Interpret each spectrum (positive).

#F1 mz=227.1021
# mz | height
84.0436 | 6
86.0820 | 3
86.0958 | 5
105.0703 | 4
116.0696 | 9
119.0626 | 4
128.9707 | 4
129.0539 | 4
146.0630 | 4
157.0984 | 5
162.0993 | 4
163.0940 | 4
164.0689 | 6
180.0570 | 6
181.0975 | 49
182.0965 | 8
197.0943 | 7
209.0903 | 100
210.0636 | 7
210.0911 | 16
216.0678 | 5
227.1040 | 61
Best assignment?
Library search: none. Formula: undetermined. Mass differences fit H2O to 209.0903, CH2O2 to 181.0975. By mass alone: 116.0696 C5H10NO2+, 84.0436 C4H6NO+. tR 0.8 min.

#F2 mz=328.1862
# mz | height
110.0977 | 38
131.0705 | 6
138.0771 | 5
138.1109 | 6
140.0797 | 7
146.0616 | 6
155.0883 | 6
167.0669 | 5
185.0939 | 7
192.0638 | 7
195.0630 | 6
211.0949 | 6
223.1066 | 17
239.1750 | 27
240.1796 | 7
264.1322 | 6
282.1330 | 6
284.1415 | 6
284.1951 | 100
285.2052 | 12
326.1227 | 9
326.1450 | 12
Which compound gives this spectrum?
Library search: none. Formula: undetermined. Mass differences fit CO2 to 284.1951. By mass alone: 138.0771 C5H8N5+, 131.0705 C6H11O3+. tR 0.6 min.

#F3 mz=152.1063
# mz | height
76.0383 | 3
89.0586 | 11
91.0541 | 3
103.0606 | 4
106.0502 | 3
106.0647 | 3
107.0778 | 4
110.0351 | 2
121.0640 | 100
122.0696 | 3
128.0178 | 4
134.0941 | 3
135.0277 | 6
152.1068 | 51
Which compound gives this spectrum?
Ion formula C9H14NO+; adduct and structure open. This scan alone may not settle the call. tR 0.5 min.

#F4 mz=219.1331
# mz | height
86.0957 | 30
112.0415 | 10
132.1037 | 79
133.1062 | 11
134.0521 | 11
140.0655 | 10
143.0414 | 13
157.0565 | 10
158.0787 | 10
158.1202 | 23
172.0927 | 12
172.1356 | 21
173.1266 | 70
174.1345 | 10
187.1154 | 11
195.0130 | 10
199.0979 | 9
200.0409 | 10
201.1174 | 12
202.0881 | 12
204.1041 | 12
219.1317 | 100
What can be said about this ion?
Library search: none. Formula: undetermined. Mass differences fit CH2O2 to 173.1266. By mass alone: 174.1345 C6H16N5O+, 86.0957 C5H12N+. tR 0.8 min.

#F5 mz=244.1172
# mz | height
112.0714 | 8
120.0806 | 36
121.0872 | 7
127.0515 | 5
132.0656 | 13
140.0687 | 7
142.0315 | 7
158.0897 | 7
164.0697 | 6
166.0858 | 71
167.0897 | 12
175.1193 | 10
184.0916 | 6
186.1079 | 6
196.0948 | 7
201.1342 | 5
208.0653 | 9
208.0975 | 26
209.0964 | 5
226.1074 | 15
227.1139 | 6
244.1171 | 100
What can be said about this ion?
Ion formula probably C11H18NO5+. tR 0.7 min.

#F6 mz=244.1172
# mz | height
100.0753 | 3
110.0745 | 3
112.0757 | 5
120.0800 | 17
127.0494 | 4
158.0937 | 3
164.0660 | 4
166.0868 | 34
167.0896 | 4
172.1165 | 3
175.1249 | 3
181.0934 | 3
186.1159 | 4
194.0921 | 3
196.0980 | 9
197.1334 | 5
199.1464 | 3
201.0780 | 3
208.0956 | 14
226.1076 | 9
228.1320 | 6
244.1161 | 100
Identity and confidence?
Fragments: 208.0956 C11H14NO3+, 166.0868 C9H12NO2+, 120.0800 C8H10N+. Ion formula probably C11H18NO5+. tR 0.7 min.

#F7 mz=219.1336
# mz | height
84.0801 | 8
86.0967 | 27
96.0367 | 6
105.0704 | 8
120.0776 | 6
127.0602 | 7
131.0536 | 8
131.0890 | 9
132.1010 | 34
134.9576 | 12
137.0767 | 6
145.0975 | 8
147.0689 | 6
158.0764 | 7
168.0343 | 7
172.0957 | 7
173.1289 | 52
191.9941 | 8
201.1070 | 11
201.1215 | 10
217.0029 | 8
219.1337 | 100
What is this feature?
Fragment formulas: 173.1289 C8H17N2O2+, 132.1010 C6H14NO2+, 86.0967 C5H12N+. Likely formula C9H18N2O4 ([M+H]+, ion C9H19N2O4+). tR 0.7 min.
Chance of each structure for C9H18N2O4 [M+H]+: Serylleucine, CC(C)CC(NC(=O)C(N)CO)C(=O)O: 0.07 | CC(C)CC(NC(=O)C(O)CN)C(=O)O: 0.06 | not listed: 0.87

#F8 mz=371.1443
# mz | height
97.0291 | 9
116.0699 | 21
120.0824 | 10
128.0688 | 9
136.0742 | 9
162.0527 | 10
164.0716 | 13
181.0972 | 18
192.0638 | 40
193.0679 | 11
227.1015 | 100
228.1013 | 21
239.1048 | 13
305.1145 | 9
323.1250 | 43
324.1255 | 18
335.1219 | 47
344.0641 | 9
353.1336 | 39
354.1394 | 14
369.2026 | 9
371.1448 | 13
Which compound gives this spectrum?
Ion formula C16H23N2O8+; adduct and structure open. This scan alone may not settle the call. tR 0.7 min.

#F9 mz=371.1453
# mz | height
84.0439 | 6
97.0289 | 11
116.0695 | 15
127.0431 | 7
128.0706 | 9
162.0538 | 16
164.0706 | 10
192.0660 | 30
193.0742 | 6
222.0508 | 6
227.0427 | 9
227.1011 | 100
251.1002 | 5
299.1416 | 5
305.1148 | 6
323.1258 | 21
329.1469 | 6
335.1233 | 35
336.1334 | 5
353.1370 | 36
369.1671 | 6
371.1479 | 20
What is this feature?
Ion formula C16H23N2O8+; adduct and structure open. This scan alone may not settle the call. tR 0.7 min.

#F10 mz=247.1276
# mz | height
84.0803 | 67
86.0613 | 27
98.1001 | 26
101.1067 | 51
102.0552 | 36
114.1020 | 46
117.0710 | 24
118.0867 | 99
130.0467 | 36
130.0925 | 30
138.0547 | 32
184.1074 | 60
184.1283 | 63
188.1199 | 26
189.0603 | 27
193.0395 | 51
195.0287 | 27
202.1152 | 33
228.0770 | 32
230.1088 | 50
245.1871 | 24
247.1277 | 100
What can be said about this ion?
Ion formula C10H19N2O5+; adduct and structure open. This scan alone may not settle the call. tR 0.6 min.

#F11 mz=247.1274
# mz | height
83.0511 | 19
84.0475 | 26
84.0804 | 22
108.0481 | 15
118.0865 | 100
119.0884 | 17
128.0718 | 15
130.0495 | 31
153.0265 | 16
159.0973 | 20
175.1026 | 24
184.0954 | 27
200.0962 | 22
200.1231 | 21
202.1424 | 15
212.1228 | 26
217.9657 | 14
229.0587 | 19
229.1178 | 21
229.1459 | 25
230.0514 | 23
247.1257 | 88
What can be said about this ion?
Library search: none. Formula: undetermined. Mass differences fit H2O to 229.1178. By mass alone: 130.0495 C5H8NO3+, 118.0865 C5H12NO2+, 84.0804 C5H10N+. tR 0.6 min.

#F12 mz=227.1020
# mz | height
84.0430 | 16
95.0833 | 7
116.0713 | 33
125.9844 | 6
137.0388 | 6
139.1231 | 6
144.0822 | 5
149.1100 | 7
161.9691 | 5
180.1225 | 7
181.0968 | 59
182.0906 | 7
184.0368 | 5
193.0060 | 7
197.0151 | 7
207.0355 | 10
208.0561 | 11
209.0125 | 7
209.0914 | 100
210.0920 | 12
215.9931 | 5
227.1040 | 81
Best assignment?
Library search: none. Formula: undetermined. Mass differences fit H2O to 209.0914, CH2O2 to 181.0968. By mass alone: 139.1231 C8H15N2+. tR 0.8 min.

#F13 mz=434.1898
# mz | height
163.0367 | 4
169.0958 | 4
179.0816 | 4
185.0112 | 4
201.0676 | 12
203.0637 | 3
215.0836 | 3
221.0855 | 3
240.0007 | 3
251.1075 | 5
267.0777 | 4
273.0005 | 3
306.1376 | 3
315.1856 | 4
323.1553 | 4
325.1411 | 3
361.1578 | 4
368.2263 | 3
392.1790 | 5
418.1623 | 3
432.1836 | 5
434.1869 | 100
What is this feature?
Ion formula probably C25H28N3O2S+. This scan alone may not settle the call. tR 0.6 min.

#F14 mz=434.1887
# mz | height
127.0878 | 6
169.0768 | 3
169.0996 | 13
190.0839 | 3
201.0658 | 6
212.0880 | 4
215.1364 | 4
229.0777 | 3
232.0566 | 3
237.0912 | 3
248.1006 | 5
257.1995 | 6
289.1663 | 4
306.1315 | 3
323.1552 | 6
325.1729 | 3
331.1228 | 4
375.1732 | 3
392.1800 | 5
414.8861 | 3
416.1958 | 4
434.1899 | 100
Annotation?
Ion formula probably C25H28N3O2S+. This scan alone may not settle the call. tR 0.6 min.

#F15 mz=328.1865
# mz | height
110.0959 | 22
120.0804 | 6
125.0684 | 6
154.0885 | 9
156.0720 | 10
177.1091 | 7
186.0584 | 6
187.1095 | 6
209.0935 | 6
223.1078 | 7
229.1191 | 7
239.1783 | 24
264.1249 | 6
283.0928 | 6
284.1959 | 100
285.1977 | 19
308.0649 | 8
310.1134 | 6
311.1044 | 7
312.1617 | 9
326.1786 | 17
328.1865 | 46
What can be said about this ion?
Ion formula probably C15H26N3O5+. The call may need more than this one scan. tR 0.6 min.

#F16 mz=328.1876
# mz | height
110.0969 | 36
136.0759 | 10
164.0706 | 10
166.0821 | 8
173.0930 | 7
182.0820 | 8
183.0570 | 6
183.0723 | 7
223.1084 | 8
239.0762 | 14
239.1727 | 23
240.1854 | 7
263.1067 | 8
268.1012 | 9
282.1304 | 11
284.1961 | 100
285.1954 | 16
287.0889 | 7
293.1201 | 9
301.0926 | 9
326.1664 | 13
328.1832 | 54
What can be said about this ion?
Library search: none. Formula: undetermined. By mass alone: 136.0759 C8H10NO+, 110.0969 C7H12N+. tR 0.6 min.

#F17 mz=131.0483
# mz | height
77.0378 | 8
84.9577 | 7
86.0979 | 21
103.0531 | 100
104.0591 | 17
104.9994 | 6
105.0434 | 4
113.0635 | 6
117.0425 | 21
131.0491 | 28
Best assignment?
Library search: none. Formula: undetermined. Mass differences fit CO to 103.0531. By mass alone: 77.0378 C6H5+. tR 0.7 min.

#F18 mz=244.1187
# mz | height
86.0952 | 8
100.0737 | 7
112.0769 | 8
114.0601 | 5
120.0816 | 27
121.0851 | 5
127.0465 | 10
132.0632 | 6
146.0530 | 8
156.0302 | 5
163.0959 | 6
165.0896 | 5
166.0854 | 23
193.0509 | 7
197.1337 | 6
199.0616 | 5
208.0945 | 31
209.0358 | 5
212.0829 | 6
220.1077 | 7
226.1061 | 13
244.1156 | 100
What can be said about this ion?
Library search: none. Formula: undetermined. Mass differences fit C2H7N to 199.0616, C5H8O4 to 112.0769. tR 0.7 min.

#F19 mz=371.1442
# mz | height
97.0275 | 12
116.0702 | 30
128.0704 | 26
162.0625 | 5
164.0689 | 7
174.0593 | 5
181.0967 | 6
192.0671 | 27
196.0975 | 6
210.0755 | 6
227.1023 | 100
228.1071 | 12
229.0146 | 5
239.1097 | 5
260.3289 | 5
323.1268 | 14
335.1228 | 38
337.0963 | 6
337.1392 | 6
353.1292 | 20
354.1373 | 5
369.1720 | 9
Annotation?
Assigned ions: 335.1228 C16H19N2O6+, 227.1023 C10H15N2O4+. Ion formula probably C16H23N2O8+. tR 0.8 min.

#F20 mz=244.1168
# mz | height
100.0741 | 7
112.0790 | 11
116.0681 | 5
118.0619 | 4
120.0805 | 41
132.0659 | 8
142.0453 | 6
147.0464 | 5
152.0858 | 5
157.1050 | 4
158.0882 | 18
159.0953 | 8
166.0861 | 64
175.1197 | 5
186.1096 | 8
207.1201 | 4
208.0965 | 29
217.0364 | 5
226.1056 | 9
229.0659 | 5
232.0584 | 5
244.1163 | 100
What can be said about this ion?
Ion formula probably C11H18NO5+. This scan alone may not settle the call. tR 0.7 min.

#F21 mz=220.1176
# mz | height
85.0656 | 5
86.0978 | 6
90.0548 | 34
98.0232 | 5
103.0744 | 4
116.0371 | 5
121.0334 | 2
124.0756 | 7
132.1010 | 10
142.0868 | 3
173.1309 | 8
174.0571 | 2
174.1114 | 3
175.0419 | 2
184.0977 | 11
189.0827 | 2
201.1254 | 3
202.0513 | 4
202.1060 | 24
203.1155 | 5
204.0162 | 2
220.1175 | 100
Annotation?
Likely pantothenic acid, CC(C)(CO)C(O)C(=O)NCCC(=O)O (C9H17NO5, [M+H]+). tR 0.8 min.
Chance of each structure for C9H17NO5 [M+H]+: pantothenic acid, CC(C)(CO)C(O)C(=O)NCCC(=O)O: 0.88 | not listed: 0.12

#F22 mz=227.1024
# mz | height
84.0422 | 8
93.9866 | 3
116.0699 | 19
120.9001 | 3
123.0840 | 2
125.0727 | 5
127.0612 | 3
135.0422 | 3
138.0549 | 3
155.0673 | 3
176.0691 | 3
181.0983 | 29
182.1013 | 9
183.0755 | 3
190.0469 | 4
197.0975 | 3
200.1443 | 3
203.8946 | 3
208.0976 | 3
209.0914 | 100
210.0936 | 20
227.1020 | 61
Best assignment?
Likely formula C10H14N2O4 ([M+H]+, ion C10H15N2O4+). This scan alone may not settle the call. tR 0.8 min.

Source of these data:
Species: Homo sapiens
Acquired on: maXis
Study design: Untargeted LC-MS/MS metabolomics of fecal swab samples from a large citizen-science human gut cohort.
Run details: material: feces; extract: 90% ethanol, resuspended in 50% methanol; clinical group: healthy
Dataset: AmericanGut3K dataset
MassIVE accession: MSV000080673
